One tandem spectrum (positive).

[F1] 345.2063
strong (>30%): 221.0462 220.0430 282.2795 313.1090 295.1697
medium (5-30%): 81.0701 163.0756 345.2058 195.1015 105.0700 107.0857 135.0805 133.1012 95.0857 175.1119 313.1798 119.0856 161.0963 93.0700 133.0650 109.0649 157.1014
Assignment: Ion formula C21H29O4+; adduct and structure open. It comes off at 10.1 min.
Peak assignments: 81.0701 C6H9+ | 93.0700 C7H9+ | 95.0857 C7H11+ | 105.0700 C8H9+ | 107.0857 C8H11+ | 109.0649 C7H9O+ | 119.0856 C9H11+ | 133.0650 C9H9O+ | 135.0805 C9H11O+ | 157.1014 C12H13+ | 161.0963 C11H13O+ | 163.0756 C10H11O2+ | 175.1119 C12H15O+ | 195.1015 C11H15O3+ | 295.1697 C20H23O2+ loss of CH6O2 | 313.1798 C20H25O3+ loss of CH4O | 345.2058 precursor

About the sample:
Source given for the study: Ocean Environmental Samples
Instrument: Q Exactive
Run details: method: Q Exactive
Title: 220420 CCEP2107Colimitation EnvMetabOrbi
Tags: Ocean
